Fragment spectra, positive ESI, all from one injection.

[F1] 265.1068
{moz=81.0699 rel=18 assignment=C6H9+ loss of C8H8O5, moz=93.0698 rel=33 assignment=C7H9+ loss of C7H8O5, moz=95.0489 rel=22 assignment=C6H7O+ loss of C8H10O4, moz=95.0853 rel=22 assignment=C7H11+ loss of C7H6O5, moz=99.0439 rel=44 assignment=C5H7O2+ loss of C9H10O3, moz=105.0697 rel=25 assignment=C8H9+ loss of C6H8O5, moz=107.0853 rel=28 assignment=C8H11+ loss of C6H6O5, moz=109.0645 rel=34 assignment=C7H9O+ loss of C7H8O4, moz=117.0698 rel=19 assignment=C9H9+ loss of C5H8O5, moz=119.0854 rel=29 assignment=C9H11+ loss of C5H6O5, moz=121.0645 rel=20 assignment=C8H9O+ loss of C6H8O4, moz=121.1010 rel=53 assignment=C9H13+ loss of C5H4O5, moz=123.0801 rel=23 assignment=C8H11O+ loss of C6H6O4, moz=131.0855 rel=26 assignment=C10H11+ loss of C4H6O5, moz=133.1010 rel=21 assignment=C10H13+ loss of C4H4O5, moz=135.0802 rel=19 assignment=C9H11O+ loss of C5H6O4, moz=135.1167 rel=31 assignment=C10H15+ loss of C4H2O5, moz=137.0961 rel=22 assignment=C9H13O+ loss of C5H4O4, moz=145.0646 rel=52 assignment=C10H9O+ loss of C4H8O4, moz=145.1010 rel=33 assignment=C11H13+ loss of C3H4O5, moz=149.0957 rel=28 assignment=C10H13O+ loss of C4H4O4, moz=159.1168 rel=27 assignment=C12H15+ loss of C2H2O5, moz=161.0956 rel=34 assignment=C11H13O+ loss of C3H4O4, moz=163.1118 rel=49 assignment=C11H15O+ loss of C3H2O4, moz=173.0595 rel=100 assignment=C11H9O2+ loss of C3H8O3, moz=177.1271 rel=23 assignment=C12H17O+ loss of C2O4, moz=181.1223 rel=47 assignment=C11H17O2+ loss of C3O3, moz=187.1114 rel=24 assignment=C13H15O+ loss of CH2O4, moz=190.0621 rel=24 assignment=C11H10O3+•, moz=201.1274 rel=18, moz=205.0858 rel=51 assignment=C12H13O3+ loss of C2H4O2, moz=205.1223 rel=38, moz=217.0855 rel=57 assignment=C13H13O3+ loss of CH4O2, moz=229.1223 rel=27, moz=247.1323 rel=48, moz=247.1692 rel=25}
Call: Composition C14H17O5+; not identified further. A better scan would help confirm this. Estimated probability 0.95. RT 3.7 min.

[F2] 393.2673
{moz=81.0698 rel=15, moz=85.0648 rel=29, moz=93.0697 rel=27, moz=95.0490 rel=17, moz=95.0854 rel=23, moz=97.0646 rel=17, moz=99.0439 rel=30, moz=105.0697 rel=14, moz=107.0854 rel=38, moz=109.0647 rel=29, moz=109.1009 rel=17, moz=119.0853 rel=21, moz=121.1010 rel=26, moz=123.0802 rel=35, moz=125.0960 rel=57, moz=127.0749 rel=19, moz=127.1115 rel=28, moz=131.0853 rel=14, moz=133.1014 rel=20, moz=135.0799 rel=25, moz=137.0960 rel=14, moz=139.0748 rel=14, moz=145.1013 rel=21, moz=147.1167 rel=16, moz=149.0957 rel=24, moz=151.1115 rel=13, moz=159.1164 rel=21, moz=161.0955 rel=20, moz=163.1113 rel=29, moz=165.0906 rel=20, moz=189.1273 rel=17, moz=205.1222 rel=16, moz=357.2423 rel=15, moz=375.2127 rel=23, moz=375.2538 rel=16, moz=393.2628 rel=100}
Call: Formula candidates: C20H41O5S+ (score 0.59, explains 95%); C21H37N4OS+ (score 0.15, explains 86%). Top candidate: [M+H]+ of C20H40O5S. Under C20H41O5S+: fragment formulas: 205.1222 C13H17O2+, 189.1273 C13H17O+, 165.0906 C10H13O2+, 163.1113 C11H15O+, 161.0955 C11H13O+, 159.1164 C12H15+, 151.1115 C10H15O+, 149.0957 C10H13O+, 147.1167 C11H15+, 145.1013 C11H13+, 139.0748 C8H11O2+, 137.0960 C9H13O+, 135.0799 C9H11O+, 133.1014 C10H13+, 131.0853 C10H11+, 127.1115 C8H15O+, 127.0749 C7H11O2+, 125.0960 C8H13O+, 123.0802 C8H11O+, 121.1010 C9H13+, 119.0853 C9H11+, 109.1009 C8H13+, 109.0647 C7H9O+, 107.0854 C8H11+, 105.0697 C8H9+, 99.0439 C5H7O2+, 97.0646 C6H9O+, 95.0854 C7H11+, 95.0490 C6H7O+, 93.0697 C7H9+, 85.0648 C5H9O+, 81.0698 C6H9+. RT 4.0 min.

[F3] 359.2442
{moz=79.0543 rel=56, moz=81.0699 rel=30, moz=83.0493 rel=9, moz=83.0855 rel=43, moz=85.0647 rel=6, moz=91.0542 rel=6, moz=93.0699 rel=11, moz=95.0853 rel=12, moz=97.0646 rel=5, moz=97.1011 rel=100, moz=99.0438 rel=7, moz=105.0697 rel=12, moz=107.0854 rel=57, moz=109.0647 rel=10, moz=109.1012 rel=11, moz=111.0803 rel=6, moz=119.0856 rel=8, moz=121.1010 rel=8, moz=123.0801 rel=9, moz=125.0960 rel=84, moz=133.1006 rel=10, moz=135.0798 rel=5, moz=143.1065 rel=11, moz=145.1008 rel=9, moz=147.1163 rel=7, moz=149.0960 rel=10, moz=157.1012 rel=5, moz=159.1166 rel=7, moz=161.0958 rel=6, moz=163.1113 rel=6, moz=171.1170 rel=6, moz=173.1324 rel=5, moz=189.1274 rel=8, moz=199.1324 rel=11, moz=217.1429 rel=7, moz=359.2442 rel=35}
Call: Small ions: 171.1170 C13H15+, 159.1166 C12H15+, 149.0960 C10H13O+, 147.1163 C11H15+, 145.1008 C11H13+, 143.1065 C8H15O2+, 133.1006 C10H13+, 125.0960 C8H13O+, 123.0801 C8H11O+, 121.1010 C9H13+, 119.0856 C9H11+, 111.0803 C7H11O+, 109.1012 C8H13+, 109.0647 C7H9O+, 107.0854 C8H11+, 105.0697 C8H9+, 99.0438 C5H7O2+, 97.1011 C7H13+, 95.0853 C7H11+, 93.0699 C7H9+, 91.0542 C7H7+, 85.0647 C5H9O+, 83.0855 C6H11+, 83.0493 C5H7O+, 81.0699 C6H9+, 79.0543 C6H7+. RT 4.0 min.

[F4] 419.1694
{moz=81.0702 rel=40 assignment=C6H9+, moz=85.0651 rel=21 assignment=C5H9O+, moz=93.0698 rel=53 assignment=C7H9+, moz=95.0489 rel=28 assignment=C6H7O+, moz=95.0852 rel=34 assignment=C7H11+, moz=99.0438 rel=65 assignment=C5H7O2+, moz=107.0857 rel=29 assignment=C8H11+, moz=109.0648 rel=42 assignment=C7H9O+, moz=111.0804 rel=29 assignment=C7H11O+, moz=119.0849 rel=37 assignment=C9H11+, moz=121.0641 rel=33 assignment=C8H9O+, moz=123.0432 rel=29 assignment=C7H7O2+, moz=123.0802 rel=47 assignment=C8H11O+, moz=125.0955 rel=29 assignment=C8H13O+, moz=131.0858 rel=25 assignment=C10H11+, moz=133.1002 rel=23 assignment=C10H13+, moz=135.0798 rel=40 assignment=C9H11O+, moz=147.1163 rel=31 assignment=C11H15+, moz=149.0960 rel=42 assignment=C10H13O+, moz=159.0805 rel=26 assignment=C11H11O+, moz=159.1171 rel=28 assignment=C12H15+, moz=167.0700 rel=100 assignment=C9H11O3+, moz=181.0488 rel=44 assignment=C9H9O4+, moz=205.0865 rel=30 assignment=C12H13O3+, moz=315.0862 rel=72 assignment=C17H15O6+ loss of C5H12O2, moz=330.1094 rel=52 assignment=C18H18O6+•, moz=335.1809 rel=23, moz=349.2038 rel=21, moz=361.1992 rel=41, moz=369.1360 rel=33, moz=383.2629 rel=26, moz=401.2297 rel=67}
Call: [M+H]+ of C22H26O8, probably syringaresinol, COc1cc(C2OCC3C(c4cc(OC)c(O)c(OC)c4)OCC23)cc(OC)c1O. Estimated probability 0.78. RT 3.7 min.
Possible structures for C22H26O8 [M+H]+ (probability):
- syringaresinol, COc1cc(C2OCC3C(c4cc(OC)c(O)c(OC)c4)OCC23)cc(OC)c1O (78%)
- COc1cc(C2OCC3C2COC3(OC)c2cc(OC)c(O)c(OC)c2)ccc1O (6%)
- COc1cc(O)cc(OC)c1C1OCC2C(c3c(OC)cc(O)cc3OC)OCC12 (3%)
- other (13%)

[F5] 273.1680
{moz=79.0544 rel=13 assignment=C6H7+ loss of C8H18O5, moz=81.0700 rel=10 assignment=C6H9+ loss of C8H16O5, moz=83.0493 rel=3, moz=83.0855 rel=22 assignment=C6H11+ loss of C8H14O5, moz=91.0542 rel=2, moz=93.0698 rel=10 assignment=C7H9+ loss of C7H16O5, moz=97.1011 rel=87 assignment=C7H13+ loss of C7H12O5, moz=105.0697 rel=2, moz=107.0854 rel=38 assignment=C8H11+ loss of C6H14O5, moz=109.1012 rel=7 assignment=C8H13+ loss of C6H12O5, moz=111.0803 rel=4 assignment=C7H11O+ loss of C7H14O4, moz=117.0700 rel=3, moz=125.0959 rel=100 assignment=C8H13O+ loss of C6H12O4, moz=131.0855 rel=3, moz=135.0802 rel=22 assignment=C9H11O+ loss of C5H14O4, moz=143.1066 rel=4, moz=145.1011 rel=3, moz=153.0908 rel=16 assignment=C9H13O2+ loss of C5H12O3, moz=157.1005 rel=3, moz=171.1016 rel=12 assignment=C9H15O3+ loss of C5H10O2, moz=171.1377 rel=6 assignment=C10H19O2+ loss of C4H6O3, moz=189.1119 rel=37 assignment=C9H17O4+ loss of C5H8O, moz=217.1432 rel=23 assignment=C11H21O4+ loss of C3H4O, moz=273.1674 rel=29 assignment=precursor}
Call: C14H25O5+; most likely C14H24O5 as [M+H]+. No structure assigned. Estimated probability 0.84. RT 4.0 min.

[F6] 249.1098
{moz=79.0543 rel=11 assignment=C6H7+ loss of C6H11NaO4, moz=81.0701 rel=18 assignment=C6H9+ loss of C6H9NaO4, moz=85.0648 rel=9 assignment=C5H9O+ loss of C7H9NaO3, moz=93.0699 rel=17 assignment=C7H9+ loss of C5H9NaO4, moz=95.0854 rel=13 assignment=C7H11+ loss of C5H7NaO4, moz=99.0438 rel=16 assignment=C5H7O2+ loss of C7H11NaO2, moz=105.0695 rel=22 assignment=C8H9+ loss of C4H9NaO4, moz=107.0856 rel=19 assignment=C8H11+ loss of C4H7NaO4, moz=109.0647 rel=17 assignment=C7H9O+ loss of C5H9NaO3, moz=111.0805 rel=13 assignment=C7H11O+ loss of C5H7NaO3, moz=119.0853 rel=19 assignment=C9H11+ loss of C3H7NaO4, moz=121.0646 rel=19 assignment=C8H9O+ loss of C4H9NaO3, moz=121.1010 rel=15 assignment=C9H13+ loss of C3H5NaO4, moz=123.0804 rel=16 assignment=C8H11O+ loss of C4H7NaO3, moz=131.0851 rel=22 assignment=C10H11+ loss of C2H7NaO4, moz=133.1011 rel=19 assignment=C10H13+ loss of C2H5NaO4, moz=135.0800 rel=13 assignment=C9H11O+ loss of C3H7NaO3, moz=143.0854 rel=14 assignment=C11H11+ loss of CH7NaO4, moz=145.1009 rel=31 assignment=C11H13+ loss of CH5NaO4, moz=147.1165 rel=26 assignment=C11H15+ loss of CH3NaO4, moz=149.0957 rel=10 assignment=C10H13O+ loss of C2H5NaO3, moz=159.0803 rel=13 assignment=C11H11O+ loss of CH7NaO3, moz=161.0957 rel=16 assignment=C11H13O+ loss of CH5NaO3, moz=161.1323 rel=10, moz=163.1117 rel=24 assignment=C11H15O+ loss of CH3NaO3, moz=171.1163 rel=20, moz=173.0964 rel=17 assignment=C12H13O+ loss of H5NaO3, moz=185.1326 rel=14, moz=189.0905 rel=9 assignment=C12H13O2+ loss of H5NaO2, moz=189.1273 rel=29, moz=191.1065 rel=32 assignment=C12H15O2+ loss of H3NaO2, moz=203.1418 rel=13, moz=205.1227 rel=10, moz=213.1273 rel=13, moz=231.1375 rel=27, moz=249.1101 rel=100 assignment=precursor}
Call: Best ion formula, uncertain: C12H18NaO4+. This ion alone may not settle the call. Estimated probability 0.87. RT 3.7 min.

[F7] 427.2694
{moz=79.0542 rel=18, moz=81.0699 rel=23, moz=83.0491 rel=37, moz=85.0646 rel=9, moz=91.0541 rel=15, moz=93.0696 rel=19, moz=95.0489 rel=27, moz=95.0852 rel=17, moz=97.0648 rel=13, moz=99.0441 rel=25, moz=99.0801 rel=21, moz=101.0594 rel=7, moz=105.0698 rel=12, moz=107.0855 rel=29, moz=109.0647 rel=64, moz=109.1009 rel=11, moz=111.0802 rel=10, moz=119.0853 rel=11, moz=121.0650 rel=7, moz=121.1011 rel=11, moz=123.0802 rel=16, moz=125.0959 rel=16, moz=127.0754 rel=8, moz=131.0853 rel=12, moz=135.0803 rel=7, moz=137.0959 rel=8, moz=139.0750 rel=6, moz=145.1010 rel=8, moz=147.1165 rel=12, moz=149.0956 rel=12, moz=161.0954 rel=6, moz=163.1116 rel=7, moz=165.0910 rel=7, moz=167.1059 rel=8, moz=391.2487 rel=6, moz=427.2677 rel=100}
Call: Formula candidates: C24H35N4O3+ (score 0.59, explains 100%); C23H39O7+ (score 0.23, explains 100%). Top candidate: [M+H]+ of C24H34N4O3. Under C24H35N4O3+: assigned ions: 391.2487 C24H31N4O+, 167.1059 C10H15O2+, 165.0910 C10H13O2+, 163.1116 C11H15O+, 161.0954 C11H13O+, 149.0956 C10H13O+, 147.1165 C11H15+, 145.1010 C11H13+, 139.0750 C8H11O2+, 137.0959 C9H13O+, 135.0803 C9H11O+, 131.0853 C10H11+, 127.0754 C7H11O2+, 125.0959 C8H13O+, 123.0802 C8H11O+, 121.1011 C9H13+, 121.0650 C8H9O+, 119.0853 C9H11+, 111.0802 C7H11O+, 109.1009 C8H13+, 109.0647 C7H9O+, 107.0855 C8H11+, 105.0698 C8H9+, 101.0594 C5H9O2+, 99.0801 C6H11O+, 99.0441 C5H7O2+, 97.0648 C6H9O+, 95.0852 C7H11+, 95.0489 C6H7O+, 93.0696 C7H9+, 91.0541 C7H7+, 85.0646 C5H9O+, 83.0491 C5H7O+, 81.0699 C6H9+, 79.0542 C6H7+. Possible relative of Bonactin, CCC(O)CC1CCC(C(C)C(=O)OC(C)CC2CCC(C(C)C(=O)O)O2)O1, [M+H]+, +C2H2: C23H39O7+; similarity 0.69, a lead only. RT 4.0 min.

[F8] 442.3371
{moz=87.0442 rel=2, moz=89.0596 rel=4 assignment=C4H9O2+ (piece *COC(C)CO), moz=99.0439 rel=3, moz=99.0803 rel=4, moz=101.0959 rel=4 assignment=C6H13O+, moz=115.0751 rel=9 assignment=C6H11O2+, moz=117.0908 rel=100 assignment=C6H13O2+, moz=121.0754 rel=6, moz=125.0961 rel=3, moz=133.0858 rel=3, moz=175.1325 rel=34 assignment=C9H19O3+, moz=215.1274 rel=7 assignment=C11H19O4+, moz=233.1746 rel=12 assignment=C12H25O4+, moz=251.1853 rel=5 assignment=C12H27O5+ loss of C9H21NO3, moz=425.3094 rel=15 assignment=C21H45O8+ loss of NH3}
Call: [M+NH4]+ of C21H44O8, probably PPG (7), CC(O)COC(C)COC(C)COC(C)COC(C)COC(C)COC(C)CO. Likely class: Organooxygen compounds. Estimated probability 0.75. RT 4.0 min.
Possible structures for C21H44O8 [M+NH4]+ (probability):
- PPG (7), CC(O)COC(C)COC(C)COC(C)COC(C)COC(C)COC(C)CO (75%)
- CC(O)COCC(C)OCC(C)OCC(C)OCC(C)OCC(C)OCC(C)O (4%)
- other (21%)

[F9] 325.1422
{moz=81.0699 rel=11 assignment=C6H9+, moz=83.0492 rel=12 assignment=C5H7O+, moz=91.0540 rel=14 assignment=C7H7+, moz=93.0695 rel=14 assignment=C7H9+, moz=95.0491 rel=16 assignment=C6H7O+, moz=95.0856 rel=22 assignment=C7H11+, moz=99.0802 rel=13 assignment=C6H11O+, moz=103.0539 rel=15 assignment=C8H7+, moz=105.0698 rel=22 assignment=C8H9+, moz=107.0490 rel=91 assignment=C7H7O+, moz=107.0853 rel=15 assignment=C8H11+, moz=109.0648 rel=12 assignment=C7H9O+, moz=111.0803 rel=13 assignment=C7H11O+, moz=117.0695 rel=12 assignment=C9H9+, moz=121.0647 rel=14 assignment=C8H9O+, moz=123.0801 rel=18 assignment=C8H11O+, moz=131.0489 rel=16 assignment=C9H7O+ loss of C11H14O3, moz=133.0644 rel=57 assignment=C9H9O+ loss of C11H12O3, moz=135.0801 rel=16 assignment=C9H11O+ loss of C11H10O3, moz=137.0592 rel=14 assignment=C8H9O2+ loss of C12H12O2, moz=137.0961 rel=13 assignment=C9H13O+ loss of C11H8O3, moz=145.0645 rel=13 assignment=C10H9O+ loss of C10H12O3, moz=146.0363 rel=19 assignment=C9H6O2+•, moz=147.0440 rel=14 assignment=C9H7O2+ loss of C11H14O2, moz=147.0803 rel=25 assignment=C10H11O+ loss of C10H10O3, moz=153.0545 rel=37 assignment=C8H9O3+ loss of C12H12O, moz=157.0649 rel=15 assignment=C11H9O+ loss of C9H12O3, moz=161.0958 rel=12 assignment=C11H13O+ loss of C9H8O3, moz=177.0544 rel=52 assignment=C10H9O3+ loss of C10H12O, moz=178.0621 rel=66 assignment=C10H10O3+•, moz=179.0690 rel=19 assignment=C10H11O3+ loss of C10H10O, moz=185.0958 rel=16 assignment=C13H13O+ loss of C7H8O3, moz=191.0699 rel=33 assignment=C11H11O3+ loss of C9H10O, moz=219.1011 rel=13 assignment=C13H15O3+ loss of C7H6O, moz=307.1899 rel=12, moz=325.1413 rel=100 assignment=precursor}
Call: Composition C20H21O4+; not identified further. A better scan would help confirm this. Estimated probability 0.96. RT 4.0 min.

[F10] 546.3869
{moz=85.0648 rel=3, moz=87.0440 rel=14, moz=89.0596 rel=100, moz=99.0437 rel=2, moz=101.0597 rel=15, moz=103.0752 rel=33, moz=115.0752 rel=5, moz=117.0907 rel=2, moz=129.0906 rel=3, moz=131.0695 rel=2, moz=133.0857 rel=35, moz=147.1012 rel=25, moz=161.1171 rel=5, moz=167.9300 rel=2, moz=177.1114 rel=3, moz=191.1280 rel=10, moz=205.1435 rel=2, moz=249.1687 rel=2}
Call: Small ions: 147.1012 C7H15O3+, 133.0857 C6H13O3+, 103.0752 C5H11O2+, 101.0597 C5H9O2+, 89.0596 C4H9O2+, 87.0440 C4H7O2+. RT 3.6 min.

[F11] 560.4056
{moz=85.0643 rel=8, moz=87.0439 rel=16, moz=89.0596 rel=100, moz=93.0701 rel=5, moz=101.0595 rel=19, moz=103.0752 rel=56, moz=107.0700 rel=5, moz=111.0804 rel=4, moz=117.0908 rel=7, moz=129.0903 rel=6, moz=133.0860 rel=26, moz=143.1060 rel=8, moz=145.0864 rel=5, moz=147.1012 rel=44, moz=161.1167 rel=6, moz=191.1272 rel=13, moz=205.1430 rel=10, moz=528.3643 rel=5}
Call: Formula candidates: C30H59NO6P+ (score 0.60, explains 93%). Top candidate: [M+H]+ of C30H58NO6P. Under C30H59NO6P+: peaks explained: 161.1167 C8H17O3+, 147.1012 C7H15O3+, 145.0864 C7H13O3+, 143.1060 C8H15O2+, 129.0903 C7H13O2+, 117.0908 C6H13O2+, 111.0804 C7H11O+, 107.0700 C4H11O3+, 103.0752 C5H11O2+, 101.0595 C5H9O2+, 93.0701 C7H9+, 87.0439 C4H7O2+, 85.0643 C5H9O+. RT 3.9 min.

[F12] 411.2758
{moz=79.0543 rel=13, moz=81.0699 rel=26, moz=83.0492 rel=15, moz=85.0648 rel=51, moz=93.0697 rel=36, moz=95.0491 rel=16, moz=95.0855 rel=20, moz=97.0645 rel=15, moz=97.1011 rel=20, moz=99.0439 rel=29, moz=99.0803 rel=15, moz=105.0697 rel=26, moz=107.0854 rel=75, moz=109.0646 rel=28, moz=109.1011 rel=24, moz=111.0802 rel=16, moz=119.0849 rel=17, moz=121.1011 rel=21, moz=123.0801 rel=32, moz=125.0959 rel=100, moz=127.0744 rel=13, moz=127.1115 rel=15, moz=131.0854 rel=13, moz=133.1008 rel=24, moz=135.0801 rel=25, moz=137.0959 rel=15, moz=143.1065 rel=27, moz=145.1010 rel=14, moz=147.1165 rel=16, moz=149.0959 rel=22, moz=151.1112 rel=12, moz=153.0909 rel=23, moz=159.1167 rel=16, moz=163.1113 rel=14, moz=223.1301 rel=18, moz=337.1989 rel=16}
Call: Small ions: 163.1113 C11H15O+, 159.1167 C12H15+, 153.0909 C9H13O2+, 151.1112 C10H15O+, 149.0959 C10H13O+, 147.1165 C11H15+, 145.1010 C11H13+, 143.1065 C8H15O2+, 137.0959 C9H13O+, 135.0801 C9H11O+, 133.1008 C10H13+, 131.0854 C10H11+, 127.1115 C8H15O+, 125.0959 C8H13O+, 123.0801 C8H11O+, 121.1011 C9H13+, 119.0849 C9H11+, 111.0802 C7H11O+, 109.1011 C8H13+, 109.0646 C7H9O+, 107.0854 C8H11+, 105.0697 C8H9+, 99.0803 C6H11O+, 99.0439 C5H7O2+, 97.1011 C7H13+, 97.0645 C6H9O+, 95.0855 C7H11+, 95.0491 C6H7O+, 93.0697 C7H9+, 85.0648 C5H9O+, 83.0492 C5H7O+, 81.0699 C6H9+, 79.0543 C6H7+. Formula candidates: C24H35N4O2+ (score 0.46, explains 96%). RT 4.1 min.

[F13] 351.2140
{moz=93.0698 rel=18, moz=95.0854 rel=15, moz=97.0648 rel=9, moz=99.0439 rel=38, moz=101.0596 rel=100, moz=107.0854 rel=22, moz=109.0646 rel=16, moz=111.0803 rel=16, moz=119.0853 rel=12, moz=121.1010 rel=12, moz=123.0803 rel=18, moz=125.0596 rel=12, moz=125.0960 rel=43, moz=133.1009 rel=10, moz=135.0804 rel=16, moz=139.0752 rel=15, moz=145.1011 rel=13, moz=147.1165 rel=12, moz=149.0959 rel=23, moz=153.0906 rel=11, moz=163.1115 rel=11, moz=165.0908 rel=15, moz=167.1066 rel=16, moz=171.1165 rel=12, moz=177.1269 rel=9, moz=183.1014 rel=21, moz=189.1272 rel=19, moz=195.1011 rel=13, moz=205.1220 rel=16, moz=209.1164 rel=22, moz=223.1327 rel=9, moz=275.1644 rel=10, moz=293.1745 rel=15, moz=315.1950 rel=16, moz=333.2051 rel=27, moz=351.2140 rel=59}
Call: Small ions: 171.1165 C13H15+, 167.1066 C10H15O2+, 149.0959 C10H13O+, 147.1165 C11H15+, 145.1011 C11H13+, 139.0752 C8H11O2+, 135.0804 C9H11O+, 133.1009 C10H13+, 125.0960 C8H13O+, 125.0596 C7H9O2+, 123.0803 C8H11O+, 121.1010 C9H13+, 119.0853 C9H11+, 111.0803 C7H11O+, 109.0646 C7H9O+, 107.0854 C8H11+, 101.0596 C5H9O2+, 99.0439 C5H7O2+, 97.0648 C6H9O+, 95.0854 C7H11+, 93.0698 C7H9+. Formula candidates: C18H32NaO5+ (score 0.12, explains 86%). RT 4.0 min.

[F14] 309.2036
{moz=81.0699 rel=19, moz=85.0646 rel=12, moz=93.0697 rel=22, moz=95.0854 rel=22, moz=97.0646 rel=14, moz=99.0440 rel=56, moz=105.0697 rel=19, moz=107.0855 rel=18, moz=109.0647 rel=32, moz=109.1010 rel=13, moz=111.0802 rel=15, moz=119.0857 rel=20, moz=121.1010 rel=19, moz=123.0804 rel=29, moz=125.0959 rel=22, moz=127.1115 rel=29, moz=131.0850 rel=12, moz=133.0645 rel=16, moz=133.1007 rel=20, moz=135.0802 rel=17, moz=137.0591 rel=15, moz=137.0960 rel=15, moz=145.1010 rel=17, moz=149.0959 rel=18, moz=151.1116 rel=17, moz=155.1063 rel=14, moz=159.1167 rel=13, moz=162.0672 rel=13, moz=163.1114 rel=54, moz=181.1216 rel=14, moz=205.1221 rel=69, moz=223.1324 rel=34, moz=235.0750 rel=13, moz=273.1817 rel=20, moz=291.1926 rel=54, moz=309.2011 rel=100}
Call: Precursor loses H2O to 291.1926, 2 H2O to 273.1817. Small ions: 155.1063 C9H15O2+, 133.1007 C10H13+, 131.0850 C10H11+, 127.1115 C8H15O+, 125.0959 C8H13O+, 111.0802 C7H11O+, 109.1010 C8H13+, 109.0647 C7H9O+, 107.0855 C8H11+, 105.0697 C8H9+, 99.0440 C5H7O2+, 97.0646 C6H9O+, 95.0854 C7H11+, 93.0697 C7H9+, 85.0646 C5H9O+, 81.0699 C6H9+. Formula candidates: C16H30NaO4+ (score 0.14, explains 100%). RT 4.0 min.

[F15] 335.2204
{moz=81.0699 rel=7 assignment=C6H9+, moz=85.0646 rel=8 assignment=C5H9O+, moz=93.0698 rel=15 assignment=C7H9+, moz=95.0854 rel=10 assignment=C7H11+, moz=97.0647 rel=6 assignment=C6H9O+, moz=99.0440 rel=11 assignment=C5H7O2+, moz=105.0697 rel=10 assignment=C8H9+, moz=107.0854 rel=16 assignment=C8H11+, moz=109.0645 rel=13 assignment=C7H9O+, moz=111.0803 rel=7 assignment=C7H11O+, moz=119.0852 rel=9 assignment=C9H11+, moz=121.0646 rel=6 assignment=C8H9O+, moz=121.1009 rel=8 assignment=C9H13+, moz=123.0436 rel=6 assignment=C7H7O2+, moz=123.0803 rel=15 assignment=C8H11O+, moz=125.0958 rel=29 assignment=C8H13O+, moz=133.1012 rel=12 assignment=C10H13+, moz=135.0798 rel=11 assignment=C9H11O+, moz=137.0957 rel=6 assignment=C9H13O+ loss of C11H18O3, moz=145.1004 rel=7 assignment=C11H13+ loss of C9H18O4, moz=147.1166 rel=9 assignment=C11H15+ loss of C9H16O4, moz=149.0957 rel=8 assignment=C10H13O+ loss of C10H18O3, moz=151.0753 rel=8 assignment=C9H11O2+ loss of C11H20O2, moz=151.1113 rel=11 assignment=C10H15O+ loss of C10H16O3, moz=159.1168 rel=9 assignment=C12H15+ loss of C8H16O4, moz=161.0955 rel=7 assignment=C11H13O+ loss of C9H18O3, moz=165.0905 rel=7 assignment=C10H13O2+ loss of C10H18O2, moz=173.1321 rel=7 assignment=C13H17+ loss of C7H14O4, moz=189.1269 rel=9 assignment=C13H17O+ loss of C7H14O3, moz=199.1475 rel=6 assignment=C15H19+ loss of C5H12O4, moz=207.1373 rel=10 assignment=C13H19O2+ loss of C7H12O2, moz=277.1768 rel=59, moz=299.1999 rel=7 assignment=C20H27O2+ loss of 2 H2O, moz=317.1734 rel=6, moz=317.2101 rel=19 assignment=C20H29O3+ loss of H2O, moz=335.2196 rel=100 assignment=precursor}
Call: Best ion formula, uncertain: C20H31O4+. A better scan would help confirm this. Estimated probability 0.80. RT 3.9 min.

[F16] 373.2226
{moz=79.0543 rel=20 assignment=C6H7+, moz=81.0699 rel=11 assignment=C6H9+, moz=83.0491 rel=3, moz=83.0855 rel=100 assignment=C6H11+, moz=91.0542 rel=2, moz=93.0699 rel=12 assignment=C7H9+, moz=95.0491 rel=3, moz=95.0854 rel=5 assignment=C7H11+, moz=97.0647 rel=3, moz=97.1011 rel=43 assignment=C7H13+, moz=99.0440 rel=2, moz=107.0854 rel=19 assignment=C8H11+, moz=109.0646 rel=3, moz=111.0803 rel=38 assignment=C7H11O+, moz=119.0856 rel=3, moz=121.0644 rel=2, moz=123.0805 rel=3, moz=125.0960 rel=38 assignment=C8H13O+, moz=129.0907 rel=14 assignment=C7H13O2+, moz=133.1008 rel=3, moz=135.0804 rel=4 assignment=C9H11O+, moz=139.0750 rel=11 assignment=C8H11O2+, moz=143.1065 rel=4 assignment=C8H15O2+, moz=151.0754 rel=2, moz=153.0910 rel=4, moz=157.0858 rel=17 assignment=C8H13O3+, moz=161.0960 rel=2, moz=171.1013 rel=3, moz=175.0962 rel=37 assignment=C8H15O4+ loss of C11H18O3, moz=189.1121 rel=14 assignment=C9H17O4+ loss of C10H16O3, moz=199.1325 rel=4 assignment=C11H19O3+ loss of C8H14O4, moz=213.1120 rel=5 assignment=C11H17O4+ loss of C8H16O3, moz=231.1226 rel=3, moz=245.1378 rel=9 assignment=C12H21O5+ loss of C7H12O2, moz=355.2124 rel=4, moz=373.2235 rel=30 assignment=precursor}
Call: Best ion formula, uncertain: C19H33O7+. A better scan would help confirm this. Estimated probability 0.83. RT 3.9 min.

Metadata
Species named by the depositors: Homo sapiens
Mass spectrometer: Q Exactive
Preparation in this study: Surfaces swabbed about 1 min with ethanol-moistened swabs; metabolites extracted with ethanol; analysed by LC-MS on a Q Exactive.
This injection: setting: house; material: surface swab; extract: ethanol
Dataset: Homechem LCMS data
Accession: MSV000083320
